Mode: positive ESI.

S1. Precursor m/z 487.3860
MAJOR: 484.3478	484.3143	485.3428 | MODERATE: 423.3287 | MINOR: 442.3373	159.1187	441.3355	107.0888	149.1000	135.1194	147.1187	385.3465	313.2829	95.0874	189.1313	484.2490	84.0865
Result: Unknown. RT 404 s.

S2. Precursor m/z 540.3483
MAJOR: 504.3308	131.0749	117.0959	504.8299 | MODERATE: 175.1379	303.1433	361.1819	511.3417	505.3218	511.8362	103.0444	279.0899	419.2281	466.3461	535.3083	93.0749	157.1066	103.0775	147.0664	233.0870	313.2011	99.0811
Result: Neutral losses: 2 H2O to 504.3308, C2H2O3 to 466.3461. RT 430 s.

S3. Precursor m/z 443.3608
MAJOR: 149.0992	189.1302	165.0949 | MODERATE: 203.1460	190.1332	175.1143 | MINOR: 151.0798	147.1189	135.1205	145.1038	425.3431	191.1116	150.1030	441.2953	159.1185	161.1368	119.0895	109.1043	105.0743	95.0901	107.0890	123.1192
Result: Unassigned. RT 407 s.

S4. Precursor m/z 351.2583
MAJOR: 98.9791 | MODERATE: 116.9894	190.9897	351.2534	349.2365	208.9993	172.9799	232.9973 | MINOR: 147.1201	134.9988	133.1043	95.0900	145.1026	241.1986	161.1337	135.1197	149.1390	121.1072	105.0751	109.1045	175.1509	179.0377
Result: Unknown. RT 417 s.

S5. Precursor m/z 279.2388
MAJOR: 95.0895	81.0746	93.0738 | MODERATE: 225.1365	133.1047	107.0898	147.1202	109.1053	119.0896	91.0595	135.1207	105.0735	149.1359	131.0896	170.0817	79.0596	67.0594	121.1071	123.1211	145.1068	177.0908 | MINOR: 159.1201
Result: No annotation. RT 350 s.

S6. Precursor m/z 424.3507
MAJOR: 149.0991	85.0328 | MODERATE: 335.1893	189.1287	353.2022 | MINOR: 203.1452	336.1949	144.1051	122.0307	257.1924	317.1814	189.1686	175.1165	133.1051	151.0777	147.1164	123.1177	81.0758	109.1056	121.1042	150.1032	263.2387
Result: No confident match or formula. RT 405 s.

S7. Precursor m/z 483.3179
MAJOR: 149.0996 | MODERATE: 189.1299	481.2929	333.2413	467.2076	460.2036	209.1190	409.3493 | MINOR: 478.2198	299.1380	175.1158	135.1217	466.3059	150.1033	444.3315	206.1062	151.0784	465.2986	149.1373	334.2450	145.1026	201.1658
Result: No annotation. RT 363 s.

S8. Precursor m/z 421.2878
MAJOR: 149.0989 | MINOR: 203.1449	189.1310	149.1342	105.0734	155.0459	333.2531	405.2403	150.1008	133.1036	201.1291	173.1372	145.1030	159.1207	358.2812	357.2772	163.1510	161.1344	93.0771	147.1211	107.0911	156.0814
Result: No confident match or formula. RT 376 s.

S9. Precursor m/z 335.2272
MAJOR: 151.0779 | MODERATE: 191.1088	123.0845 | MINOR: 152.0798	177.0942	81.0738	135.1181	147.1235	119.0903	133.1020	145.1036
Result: Unknown. RT 366 s.

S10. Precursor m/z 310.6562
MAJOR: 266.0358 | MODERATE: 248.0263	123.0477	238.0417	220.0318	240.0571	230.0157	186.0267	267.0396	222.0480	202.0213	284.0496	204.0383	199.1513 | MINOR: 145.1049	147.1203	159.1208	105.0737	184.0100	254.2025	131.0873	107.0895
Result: No confident match or formula. RT 380 s.

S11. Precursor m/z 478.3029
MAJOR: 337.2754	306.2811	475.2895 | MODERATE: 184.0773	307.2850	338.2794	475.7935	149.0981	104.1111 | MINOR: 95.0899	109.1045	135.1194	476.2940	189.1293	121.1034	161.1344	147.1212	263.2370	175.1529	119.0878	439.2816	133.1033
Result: No annotation. RT 387 s.

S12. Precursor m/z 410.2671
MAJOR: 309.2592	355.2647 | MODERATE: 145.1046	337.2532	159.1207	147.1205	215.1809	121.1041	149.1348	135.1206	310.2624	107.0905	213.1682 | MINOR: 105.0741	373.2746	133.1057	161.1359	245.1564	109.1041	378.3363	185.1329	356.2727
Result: Unknown. RT 357 s.

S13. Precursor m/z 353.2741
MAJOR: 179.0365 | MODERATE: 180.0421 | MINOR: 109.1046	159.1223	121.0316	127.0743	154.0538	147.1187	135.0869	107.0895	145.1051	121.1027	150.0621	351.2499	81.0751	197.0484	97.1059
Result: Unknown. RT 387 s.

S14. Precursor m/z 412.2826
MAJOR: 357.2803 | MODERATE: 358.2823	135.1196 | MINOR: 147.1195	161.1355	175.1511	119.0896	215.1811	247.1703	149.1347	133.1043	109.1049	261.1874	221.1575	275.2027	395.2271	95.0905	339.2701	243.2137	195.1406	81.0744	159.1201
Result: No annotation. RT 373 s.

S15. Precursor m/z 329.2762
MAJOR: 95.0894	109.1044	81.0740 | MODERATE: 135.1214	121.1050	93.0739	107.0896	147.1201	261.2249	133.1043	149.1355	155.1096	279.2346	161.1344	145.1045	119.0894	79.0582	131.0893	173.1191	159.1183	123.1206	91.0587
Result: Unassigned. RT 400 s.

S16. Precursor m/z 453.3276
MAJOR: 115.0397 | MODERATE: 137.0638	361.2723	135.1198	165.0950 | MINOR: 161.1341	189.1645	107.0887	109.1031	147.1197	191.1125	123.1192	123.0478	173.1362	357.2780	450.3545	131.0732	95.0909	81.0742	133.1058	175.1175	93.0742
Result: No confident match or formula. RT 419 s.

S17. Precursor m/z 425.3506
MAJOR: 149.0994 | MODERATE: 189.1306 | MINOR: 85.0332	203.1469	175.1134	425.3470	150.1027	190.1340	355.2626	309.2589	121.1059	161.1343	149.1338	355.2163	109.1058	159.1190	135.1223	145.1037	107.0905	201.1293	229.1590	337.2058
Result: Unassigned. RT 409 s.

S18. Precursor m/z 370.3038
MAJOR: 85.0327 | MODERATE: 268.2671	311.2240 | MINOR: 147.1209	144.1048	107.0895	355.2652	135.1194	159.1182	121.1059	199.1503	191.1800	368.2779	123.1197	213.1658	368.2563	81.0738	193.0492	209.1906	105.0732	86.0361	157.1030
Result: Unknown. RT 364 s.

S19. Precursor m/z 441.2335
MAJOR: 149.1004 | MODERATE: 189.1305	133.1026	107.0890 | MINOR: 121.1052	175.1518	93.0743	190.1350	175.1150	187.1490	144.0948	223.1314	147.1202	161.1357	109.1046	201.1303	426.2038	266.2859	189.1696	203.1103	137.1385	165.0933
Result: Ranked ion formulas (unconfirmed): C23H37O6S+ (69% of fragment height). RT 423 s.

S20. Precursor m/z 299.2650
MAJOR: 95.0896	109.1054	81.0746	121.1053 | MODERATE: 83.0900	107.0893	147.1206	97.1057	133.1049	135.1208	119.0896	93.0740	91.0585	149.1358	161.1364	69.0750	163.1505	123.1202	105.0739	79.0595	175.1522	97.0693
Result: Not annotated. RT 410 s.

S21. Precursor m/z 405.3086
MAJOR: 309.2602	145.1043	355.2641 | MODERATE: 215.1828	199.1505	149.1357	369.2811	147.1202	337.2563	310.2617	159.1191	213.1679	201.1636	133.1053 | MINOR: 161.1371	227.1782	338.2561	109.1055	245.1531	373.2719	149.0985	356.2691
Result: Not annotated. RT 409 s.

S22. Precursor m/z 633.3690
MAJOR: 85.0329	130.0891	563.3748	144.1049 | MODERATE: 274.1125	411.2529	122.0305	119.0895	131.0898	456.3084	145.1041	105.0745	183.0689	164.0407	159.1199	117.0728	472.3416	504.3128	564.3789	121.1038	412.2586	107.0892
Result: No confident match or formula. RT 366 s.

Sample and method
Sample origin: Mus musculus
Mass spectrometer: impact
Sample: infection phase: post; treatment: uninfected control; health: healthy; material: feces; method: LC-MS C18 positive ESI, maXis Impact; extract: 50% methanol; latitude and longitude as deposited: 32.84 N, 117.26 W; time: day 7 post-infection
